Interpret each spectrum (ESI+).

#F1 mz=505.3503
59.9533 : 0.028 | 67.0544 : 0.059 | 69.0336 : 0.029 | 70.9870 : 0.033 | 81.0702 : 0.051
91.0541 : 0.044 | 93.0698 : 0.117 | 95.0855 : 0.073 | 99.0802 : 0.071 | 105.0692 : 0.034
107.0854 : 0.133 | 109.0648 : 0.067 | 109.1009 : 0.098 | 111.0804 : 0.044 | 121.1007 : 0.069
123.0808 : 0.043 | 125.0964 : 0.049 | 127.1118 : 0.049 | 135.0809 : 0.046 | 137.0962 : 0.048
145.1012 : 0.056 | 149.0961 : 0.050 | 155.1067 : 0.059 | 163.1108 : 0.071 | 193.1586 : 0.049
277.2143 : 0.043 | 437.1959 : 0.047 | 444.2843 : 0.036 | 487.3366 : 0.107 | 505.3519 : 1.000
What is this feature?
Tentative composition C30H49O6+. Another ion of the same compound would help confirm this. RT 335 s.
Peak assignments: m/z 67.0544 C5H7+; m/z 69.0336 C4H5O+; m/z 81.0702 C6H9+; m/z 91.0541 C7H7+; m/z 93.0698 C7H9+; m/z 95.0855 C7H11+; m/z 99.0802 C6H11O+; m/z 105.0692 C8H9+; m/z 107.0854 C8H11+; m/z 109.0648 C7H9O+; m/z 109.1009 C8H13+; m/z 111.0804 C7H11O+; m/z 121.1007 C9H13+; m/z 123.0808 C8H11O+; m/z 125.0964 C8H13O+; m/z 127.1118 C8H15O+; m/z 135.0809 C9H11O+; m/z 137.0962 C9H13O+; m/z 145.1012 C11H13+; m/z 149.0961 C10H13O+; m/z 155.1067 C9H15O2+; m/z 163.1108 C11H15O+; m/z 193.1586 C13H21O+; m/z 505.3519 C30H49O6+ (precursor)

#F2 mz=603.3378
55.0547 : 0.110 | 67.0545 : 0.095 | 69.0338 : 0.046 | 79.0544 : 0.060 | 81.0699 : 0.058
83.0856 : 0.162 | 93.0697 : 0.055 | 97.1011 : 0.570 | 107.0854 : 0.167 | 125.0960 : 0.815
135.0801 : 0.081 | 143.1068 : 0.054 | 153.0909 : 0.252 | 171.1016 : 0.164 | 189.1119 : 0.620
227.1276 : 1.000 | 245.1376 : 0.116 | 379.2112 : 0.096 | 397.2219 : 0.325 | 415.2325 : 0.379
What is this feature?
Tentative composition C30H51O12+. RT 336 s.
Peak assignments: m/z 55.0547 C4H7+; m/z 67.0545 C5H7+; m/z 69.0338 C4H5O+; m/z 79.0544 C6H7+; m/z 81.0699 C6H9+; m/z 83.0856 C6H11+; m/z 93.0697 C7H9+; m/z 97.1011 C7H13+; m/z 107.0854 C8H11+; m/z 125.0960 C8H13O+; m/z 135.0801 C9H11O+; m/z 143.1068 C8H15O2+; m/z 153.0909 C9H13O2+; m/z 171.1016 C9H15O3+; m/z 189.1119 C9H17O4+; m/z 227.1276 C12H19O4+; m/z 245.1376 C12H21O5+; m/z 379.2112 C21H31O6+; m/z 397.2219 C21H33O7+; m/z 415.2325 C21H35O8+ loss of C9H16O4

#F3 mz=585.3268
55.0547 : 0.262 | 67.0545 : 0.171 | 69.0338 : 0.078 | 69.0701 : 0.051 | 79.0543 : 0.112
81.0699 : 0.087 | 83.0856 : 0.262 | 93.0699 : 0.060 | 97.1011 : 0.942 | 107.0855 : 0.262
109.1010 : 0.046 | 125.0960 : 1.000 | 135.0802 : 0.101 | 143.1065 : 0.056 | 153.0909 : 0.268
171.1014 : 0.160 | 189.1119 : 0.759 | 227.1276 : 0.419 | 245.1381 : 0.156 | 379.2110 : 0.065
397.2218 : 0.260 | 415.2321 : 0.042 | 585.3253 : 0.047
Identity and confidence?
Tentative composition C30H49O11+. RT 336 s.
Peak assignments: m/z 55.0547 C4H7+; m/z 67.0545 C5H7+; m/z 69.0338 C4H5O+; m/z 69.0701 C5H9+; m/z 79.0543 C6H7+; m/z 81.0699 C6H9+; m/z 83.0856 C6H11+; m/z 93.0699 C7H9+; m/z 97.1011 C7H13+; m/z 107.0855 C8H11+; m/z 109.1010 C8H13+; m/z 125.0960 C8H13O+; m/z 135.0802 C9H11O+; m/z 143.1065 C8H15O2+; m/z 153.0909 C9H13O2+; m/z 171.1014 C9H15O3+; m/z 189.1119 C9H17O4+; m/z 227.1276 C12H19O4+; m/z 245.1381 C12H21O5+; m/z 379.2110 C21H31O6+; m/z 397.2218 C21H33O7+ loss of C9H16O4; m/z 415.2321 C21H35O8+ loss of C9H14O3; m/z 585.3253 C30H49O11+ (precursor)

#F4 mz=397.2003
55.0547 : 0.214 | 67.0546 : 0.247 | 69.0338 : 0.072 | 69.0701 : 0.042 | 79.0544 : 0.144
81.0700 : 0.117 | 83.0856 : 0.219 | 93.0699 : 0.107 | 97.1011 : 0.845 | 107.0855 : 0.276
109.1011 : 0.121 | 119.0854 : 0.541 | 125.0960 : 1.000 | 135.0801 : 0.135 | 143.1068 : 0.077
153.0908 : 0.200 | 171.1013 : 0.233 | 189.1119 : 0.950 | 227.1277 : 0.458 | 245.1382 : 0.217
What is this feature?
The ion is C24H29O5+. This scan alone may not settle the call. RT 336 s.
Candidates for C24H30O6 [M+H-H2O]+, with the chance of each: Dimethyldibenzylidene sorbitol, Cc1ccc(C2OC3COC(c4ccc(C)c(C)c4)OC3C(C(O)CO)O2)cc1C: 0.17; Cc1ccc(C)c(C2OC3COC(c4cc(C)ccc4C)OC3C(C(O)CO)O2)c1: 0.06; none of these: 0.77
Peak assignments: m/z 55.0547 C4H7+; m/z 67.0546 C5H7+; m/z 69.0338 C4H5O+; m/z 69.0701 C5H9+; m/z 79.0544 C6H7+; m/z 81.0700 C6H9+; m/z 83.0856 C6H11+; m/z 93.0699 C7H9+; m/z 97.1011 C7H13+; m/z 107.0855 C8H11+; m/z 109.1011 C8H13+; m/z 119.0854 C9H11+; m/z 125.0960 C8H13O+; m/z 135.0801 C9H11O+; m/z 143.1068 C8H15O2+; m/z 153.0908 C9H13O2+; m/z 171.1013 C9H15O3+; m/z 189.1119 C9H17O4+; m/z 227.1277 C12H19O4+ loss of C12H10O; m/z 245.1382 C12H21O5+ loss of C12H8

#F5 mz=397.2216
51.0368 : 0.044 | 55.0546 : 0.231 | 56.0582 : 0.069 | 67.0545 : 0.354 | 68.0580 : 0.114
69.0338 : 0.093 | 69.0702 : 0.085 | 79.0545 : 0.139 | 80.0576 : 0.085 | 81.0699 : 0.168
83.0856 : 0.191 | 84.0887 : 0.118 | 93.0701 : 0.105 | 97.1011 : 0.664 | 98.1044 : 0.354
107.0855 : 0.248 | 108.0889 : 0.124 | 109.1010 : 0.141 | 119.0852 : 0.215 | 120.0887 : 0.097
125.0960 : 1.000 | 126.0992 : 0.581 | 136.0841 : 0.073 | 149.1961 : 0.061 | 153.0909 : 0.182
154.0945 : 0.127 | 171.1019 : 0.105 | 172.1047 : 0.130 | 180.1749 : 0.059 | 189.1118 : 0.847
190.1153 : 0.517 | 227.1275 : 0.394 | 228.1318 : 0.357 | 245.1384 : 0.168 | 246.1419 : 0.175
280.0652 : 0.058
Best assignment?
Tentative composition C21H33O7+. RT 337 s.
Peak assignments: m/z 55.0546 C4H7+; m/z 67.0545 C5H7+; m/z 69.0338 C4H5O+; m/z 69.0702 C5H9+; m/z 79.0545 C6H7+; m/z 81.0699 C6H9+; m/z 83.0856 C6H11+; m/z 93.0701 C7H9+; m/z 97.1011 C7H13+; m/z 107.0855 C8H11+; m/z 109.1010 C8H13+; m/z 119.0852 C9H11+; m/z 125.0960 C8H13O+; m/z 153.0909 C9H13O2+; m/z 171.1019 C9H15O3+; m/z 189.1118 C9H17O4+; m/z 227.1275 C12H19O4+ loss of C9H14O3; m/z 245.1384 C12H21O5+ loss of C9H12O2

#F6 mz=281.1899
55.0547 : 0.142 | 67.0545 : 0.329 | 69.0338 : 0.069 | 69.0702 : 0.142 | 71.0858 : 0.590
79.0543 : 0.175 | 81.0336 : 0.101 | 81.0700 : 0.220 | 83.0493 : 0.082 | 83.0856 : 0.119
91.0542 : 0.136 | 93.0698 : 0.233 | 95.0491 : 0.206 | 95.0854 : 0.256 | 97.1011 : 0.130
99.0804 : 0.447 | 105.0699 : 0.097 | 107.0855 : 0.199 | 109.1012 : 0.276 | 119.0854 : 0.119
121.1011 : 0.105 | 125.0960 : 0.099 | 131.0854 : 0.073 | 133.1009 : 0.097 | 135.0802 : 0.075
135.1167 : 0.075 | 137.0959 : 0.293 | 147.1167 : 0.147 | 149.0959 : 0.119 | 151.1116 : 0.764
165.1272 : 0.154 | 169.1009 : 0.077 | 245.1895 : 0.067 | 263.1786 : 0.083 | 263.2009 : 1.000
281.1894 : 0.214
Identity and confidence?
The ion is C20H25O+. This scan alone may not settle the call. RT 340 s.
Peak assignments: m/z 55.0547 C4H7+; m/z 67.0545 C5H7+; m/z 69.0338 C4H5O+; m/z 69.0702 C5H9+; m/z 71.0858 C5H11+; m/z 79.0543 C6H7+; m/z 81.0336 C5H5O+; m/z 81.0700 C6H9+; m/z 83.0493 C5H7O+ loss of C15H18; m/z 83.0856 C6H11+ loss of C14H14O; m/z 91.0542 C7H7+ loss of C13H18O; m/z 93.0698 C7H9+ loss of C13H16O; m/z 95.0491 C6H7O+ loss of C14H18; m/z 95.0854 C7H11+ loss of C13H14O; m/z 97.1011 C7H13+ loss of C13H12O; m/z 99.0804 C6H11O+ loss of C14H14; m/z 105.0699 C8H9+ loss of C12H16O; m/z 107.0855 C8H11+ loss of C12H14O; m/z 109.1012 C8H13+ loss of C12H12O; m/z 119.0854 C9H11+ loss of C11H14O; m/z 121.1011 C9H13+ loss of C11H12O; m/z 125.0960 C8H13O+ loss of C12H12; m/z 131.0854 C10H11+ loss of C10H14O; m/z 133.1009 C10H13+ loss of C10H12O; m/z 135.0802 C9H11O+ loss of C11H14; m/z 135.1167 C10H15+ loss of C10H10O; m/z 137.0959 C9H13O+ loss of C11H12; m/z 147.1167 C11H15+ loss of C9H10O; m/z 149.0959 C10H13O+ loss of C10H12; m/z 151.1116 C10H15O+ loss of C10H10; m/z 165.1272 C11H17O+ loss of C9H8; m/z 169.1009 C13H13+ loss of C7H12O; m/z 263.1786 C20H23+ loss of H2O; m/z 281.1894 C20H25O+ (precursor)

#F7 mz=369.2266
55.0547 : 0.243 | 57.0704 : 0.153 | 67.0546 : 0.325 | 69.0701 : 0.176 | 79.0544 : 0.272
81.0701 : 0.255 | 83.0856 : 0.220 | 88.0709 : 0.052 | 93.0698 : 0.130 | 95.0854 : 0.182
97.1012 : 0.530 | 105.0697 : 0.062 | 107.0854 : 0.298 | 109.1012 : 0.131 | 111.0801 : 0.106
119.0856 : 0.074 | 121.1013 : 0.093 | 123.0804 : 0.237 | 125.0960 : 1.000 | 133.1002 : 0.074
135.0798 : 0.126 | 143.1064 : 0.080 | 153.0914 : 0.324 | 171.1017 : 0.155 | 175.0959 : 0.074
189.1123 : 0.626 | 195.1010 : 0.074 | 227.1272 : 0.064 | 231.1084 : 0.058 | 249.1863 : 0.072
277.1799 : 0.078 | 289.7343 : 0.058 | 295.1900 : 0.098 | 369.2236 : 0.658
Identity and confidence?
Tentative formulas, best first: C20H33O6+ (score 0.86, explains 93%). If C20H33O6+: assigned ions: 295.1900 C17H27O4+, 277.1799 C17H25O3+, 227.1272 C12H19O4+, 195.1010 C11H15O3+, 189.1123 C9H17O4+, 175.0959 C8H15O4+, 171.1017 C9H15O3+, 153.0914 C9H13O2+, 143.1064 C8H15O2+, 135.0798 C9H11O+, 133.1002 C10H13+, 125.0960 C8H13O+, 123.0804 C8H11O+, 121.1013 C9H13+, 119.0856 C9H11+, 111.0801 C7H11O+, 109.1012 C8H13+, 107.0854 C8H11+, 105.0697 C8H9+, 97.1012 C7H13+, 95.0854 C7H11+, 93.0698 C7H9+, 83.0856 C6H11+, 81.0701 C6H9+, 79.0544 C6H7+, 69.0701 C5H9+, 67.0546 C5H7+, 57.0704 C4H9+, 55.0547 C4H7+. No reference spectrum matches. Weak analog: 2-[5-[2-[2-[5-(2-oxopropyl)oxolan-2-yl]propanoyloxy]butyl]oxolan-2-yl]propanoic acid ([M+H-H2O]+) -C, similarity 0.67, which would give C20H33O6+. RT 341 s.

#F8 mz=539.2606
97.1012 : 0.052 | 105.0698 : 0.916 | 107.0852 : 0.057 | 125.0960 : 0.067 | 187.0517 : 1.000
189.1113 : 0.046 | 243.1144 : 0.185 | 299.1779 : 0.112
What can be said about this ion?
By mass alone: 125.0960 C8H13O+, 107.0852 C8H11+, 105.0698 C8H9+, 97.1012 C7H13+. No formula scored well. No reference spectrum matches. RT 341 s.

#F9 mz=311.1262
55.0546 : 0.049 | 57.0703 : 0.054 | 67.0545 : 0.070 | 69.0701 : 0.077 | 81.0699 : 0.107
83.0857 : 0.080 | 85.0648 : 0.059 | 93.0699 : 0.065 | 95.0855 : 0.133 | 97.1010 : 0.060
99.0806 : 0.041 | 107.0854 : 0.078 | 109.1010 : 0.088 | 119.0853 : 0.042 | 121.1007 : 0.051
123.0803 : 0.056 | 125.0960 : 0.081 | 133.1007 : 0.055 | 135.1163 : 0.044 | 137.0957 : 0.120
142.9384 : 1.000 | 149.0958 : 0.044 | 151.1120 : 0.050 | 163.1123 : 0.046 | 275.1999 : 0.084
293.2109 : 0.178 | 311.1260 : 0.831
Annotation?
By mass alone: 137.0957 C9H13O+, 133.1007 C10H13+, 125.0960 C8H13O+, 123.0803 C8H11O+, 121.1007 C9H13+, 109.1010 C8H13+, 107.0854 C8H11+, 97.1010 C7H13+, 95.0855 C7H11+, 93.0699 C7H9+, 85.0648 C5H9O+, 83.0857 C6H11+, 81.0699 C6H9+, 69.0701 C5H9+, 67.0545 C5H7+, 57.0703 C4H9+. No formula scored well. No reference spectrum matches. RT 342 s.

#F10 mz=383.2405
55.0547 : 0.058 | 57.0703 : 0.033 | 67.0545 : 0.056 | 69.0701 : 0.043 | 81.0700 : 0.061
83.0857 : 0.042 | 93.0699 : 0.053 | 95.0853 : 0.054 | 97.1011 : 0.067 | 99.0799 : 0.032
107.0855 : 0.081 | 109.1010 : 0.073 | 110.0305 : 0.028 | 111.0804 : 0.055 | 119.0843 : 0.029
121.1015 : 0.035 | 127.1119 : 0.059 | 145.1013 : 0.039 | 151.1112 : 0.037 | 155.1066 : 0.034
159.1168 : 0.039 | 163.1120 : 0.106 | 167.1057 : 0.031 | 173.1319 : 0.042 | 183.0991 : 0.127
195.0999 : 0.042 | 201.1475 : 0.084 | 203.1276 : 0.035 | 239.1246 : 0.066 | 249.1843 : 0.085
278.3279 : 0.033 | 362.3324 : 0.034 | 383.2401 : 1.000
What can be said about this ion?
Likely formula C19H36O6 ([M+Na]+, ion C19H36NaO6+). RT 344 s.
Peak assignments: m/z 55.0547 C4H7+; m/z 57.0703 C4H9+; m/z 67.0545 C5H7+; m/z 69.0701 C5H9+; m/z 81.0700 C6H9+; m/z 83.0857 C6H11+; m/z 93.0699 C7H9+; m/z 95.0853 C7H11+; m/z 97.1011 C7H13+; m/z 99.0799 C6H11O+; m/z 107.0855 C8H11+; m/z 109.1010 C8H13+; m/z 111.0804 C7H11O+; m/z 121.1015 C9H13+; m/z 127.1119 C8H15O+; m/z 145.1013 C11H13+; m/z 151.1112 C10H15O+; m/z 155.1066 C9H15O2+; m/z 159.1168 C12H15+; m/z 163.1120 C11H15O+; m/z 167.1057 C10H15O2+; m/z 173.1319 C13H17+; m/z 183.0991 C8H16NaO3+; m/z 195.0999 C9H16NaO3+ loss of C10H20O3; m/z 201.1475 C11H21O3+ loss of C8H15NaO3; m/z 203.1276 C10H19O4+ loss of C9H17NaO2; m/z 239.1246 C11H20NaO4+ loss of C8H16O2; m/z 249.1843 C16H25O2+ loss of C3H11NaO4; m/z 383.2401 C19H36NaO6+ (precursor)

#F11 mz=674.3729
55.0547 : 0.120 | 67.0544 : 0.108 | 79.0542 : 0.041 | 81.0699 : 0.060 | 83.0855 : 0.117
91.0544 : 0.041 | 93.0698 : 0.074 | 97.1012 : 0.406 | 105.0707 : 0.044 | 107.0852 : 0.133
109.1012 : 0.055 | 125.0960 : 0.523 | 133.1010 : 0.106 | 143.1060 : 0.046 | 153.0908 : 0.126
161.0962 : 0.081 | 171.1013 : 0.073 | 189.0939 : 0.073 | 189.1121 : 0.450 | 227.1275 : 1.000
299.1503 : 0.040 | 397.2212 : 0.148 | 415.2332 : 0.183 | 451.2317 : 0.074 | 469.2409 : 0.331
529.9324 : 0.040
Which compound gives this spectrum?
By mass alone: 171.1013 C9H15O3+, 133.1010 C10H13+, 125.0960 C8H13O+, 109.1012 C8H13+, 107.0852 C8H11+, 97.1012 C7H13+, 93.0698 C7H9+, 83.0855 C6H11+, 81.0699 C6H9+, 67.0544 C5H7+, 55.0547 C4H7+. Tentative formulas, best first: C33H56NO13+ (score 0.19, explains 90%). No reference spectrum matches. RT 347 s.

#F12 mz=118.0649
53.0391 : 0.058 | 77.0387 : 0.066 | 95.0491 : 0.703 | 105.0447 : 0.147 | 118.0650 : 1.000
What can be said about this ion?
Tentative composition C8H8N+. RT 347 s.

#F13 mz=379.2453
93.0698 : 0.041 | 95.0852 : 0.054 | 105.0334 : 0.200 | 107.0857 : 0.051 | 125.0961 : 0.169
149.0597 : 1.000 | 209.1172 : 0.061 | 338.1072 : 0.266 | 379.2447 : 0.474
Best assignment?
Likely formula C20H36O5 ([M+Na]+, ion C20H36NaO5+). This scan alone may not settle the call. RT 348 s.
Peak assignments: m/z 93.0698 C7H9+; m/z 95.0852 C7H11+; m/z 105.0334 C7H5O+; m/z 107.0857 C8H11+; m/z 125.0961 C8H13O+; m/z 149.0597 C9H9O2+; m/z 209.1172 C12H17O3+ loss of C8H19NaO2; m/z 379.2447 C20H36NaO5+ (precursor)

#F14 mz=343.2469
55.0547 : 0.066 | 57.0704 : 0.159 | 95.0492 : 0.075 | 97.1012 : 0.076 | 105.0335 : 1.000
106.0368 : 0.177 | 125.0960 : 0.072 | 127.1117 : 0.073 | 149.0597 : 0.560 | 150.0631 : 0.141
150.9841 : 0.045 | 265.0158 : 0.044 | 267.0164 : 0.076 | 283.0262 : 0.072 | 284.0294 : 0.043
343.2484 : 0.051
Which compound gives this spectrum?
Tentative composition C19H35O5+. RT 349 s.
Peak assignments: m/z 55.0547 C4H7+; m/z 57.0704 C4H9+; m/z 95.0492 C6H7O+; m/z 97.1012 C7H13+; m/z 105.0335 C7H5O+; m/z 125.0960 C8H13O+; m/z 127.1117 C8H15O+; m/z 149.0597 C9H9O2+ loss of C10H26O3; m/z 343.2484 C19H35O5+ (precursor)

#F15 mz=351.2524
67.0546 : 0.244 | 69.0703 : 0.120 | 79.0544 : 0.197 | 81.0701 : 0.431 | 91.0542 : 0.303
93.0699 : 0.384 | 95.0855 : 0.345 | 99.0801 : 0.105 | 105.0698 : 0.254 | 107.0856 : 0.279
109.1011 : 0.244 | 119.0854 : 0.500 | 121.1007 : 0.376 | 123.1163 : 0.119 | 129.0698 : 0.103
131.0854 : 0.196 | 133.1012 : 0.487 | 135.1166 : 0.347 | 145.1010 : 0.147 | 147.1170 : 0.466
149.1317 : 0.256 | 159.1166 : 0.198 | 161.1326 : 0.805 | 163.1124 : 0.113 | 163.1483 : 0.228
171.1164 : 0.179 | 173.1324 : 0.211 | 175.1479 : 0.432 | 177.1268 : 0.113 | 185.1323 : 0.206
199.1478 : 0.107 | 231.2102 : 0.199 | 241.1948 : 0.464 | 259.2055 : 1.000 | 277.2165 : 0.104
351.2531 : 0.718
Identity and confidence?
Likely the lipid MG 18:4 (C21H34O4, [M+H]+). RT 350 s.
Peak assignments: m/z 67.0546 C5H7+; m/z 69.0703 C5H9+; m/z 79.0544 C6H7+; m/z 81.0701 C6H9+; m/z 91.0542 C7H7+; m/z 93.0699 C7H9+; m/z 95.0855 C7H11+; m/z 99.0801 C6H11O+; m/z 105.0698 C8H9+; m/z 107.0856 C8H11+; m/z 109.1011 C8H13+; m/z 119.0854 C9H11+; m/z 121.1007 C9H13+; m/z 123.1163 C9H15+; m/z 129.0698 C10H9+; m/z 131.0854 C10H11+; m/z 133.1012 C10H13+; m/z 135.1166 C10H15+; m/z 145.1010 C11H13+; m/z 147.1170 C11H15+; m/z 149.1317 C11H17+; m/z 159.1166 C12H15+ loss of C9H20O4; m/z 161.1326 C12H17+ loss of C9H18O4; m/z 163.1124 C11H15O+ loss of C10H20O3; m/z 163.1483 C12H19+ loss of C9H16O4; m/z 171.1164 C13H15+ loss of C8H20O4; m/z 173.1324 C13H17+ loss of C8H18O4; m/z 175.1479 C13H19+ loss of C8H16O4; m/z 177.1268 C12H17O+ loss of C9H18O3; m/z 185.1323 C14H17+ loss of C7H18O4; m/z 231.2102 C17H27+ loss of C4H8O4; m/z 241.1948 C18H25+ loss of C3H10O4; m/z 259.2055 C18H27O+ loss of C3H8O3; m/z 277.2165 C18H29O2+ loss of C3H6O2; m/z 351.2531 C21H35O4+ (precursor)

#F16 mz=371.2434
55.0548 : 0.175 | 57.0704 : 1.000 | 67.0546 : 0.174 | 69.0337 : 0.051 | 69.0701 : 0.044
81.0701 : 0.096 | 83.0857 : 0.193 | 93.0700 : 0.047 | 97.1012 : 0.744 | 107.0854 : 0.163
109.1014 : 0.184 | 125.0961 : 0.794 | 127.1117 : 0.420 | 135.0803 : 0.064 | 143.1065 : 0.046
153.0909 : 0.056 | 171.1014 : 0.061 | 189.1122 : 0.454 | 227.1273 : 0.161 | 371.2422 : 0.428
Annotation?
Tentative composition C20H35O6+. RT 352 s.
Peak assignments: m/z 55.0548 C4H7+; m/z 57.0704 C4H9+; m/z 67.0546 C5H7+; m/z 69.0337 C4H5O+; m/z 69.0701 C5H9+; m/z 81.0701 C6H9+; m/z 83.0857 C6H11+; m/z 93.0700 C7H9+; m/z 97.1012 C7H13+; m/z 107.0854 C8H11+; m/z 109.1014 C8H13+; m/z 125.0961 C8H13O+; m/z 127.1117 C8H15O+; m/z 135.0803 C9H11O+; m/z 143.1065 C8H15O2+; m/z 153.0909 C9H13O2+; m/z 171.1014 C9H15O3+; m/z 189.1122 C9H17O4+ loss of C11H18O2; m/z 227.1273 C12H19O4+ loss of C8H16O2; m/z 371.2422 C20H35O6+ (precursor)

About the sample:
Source given for the study: environmental samples
Mass spectrometer: Q Exactive
Method: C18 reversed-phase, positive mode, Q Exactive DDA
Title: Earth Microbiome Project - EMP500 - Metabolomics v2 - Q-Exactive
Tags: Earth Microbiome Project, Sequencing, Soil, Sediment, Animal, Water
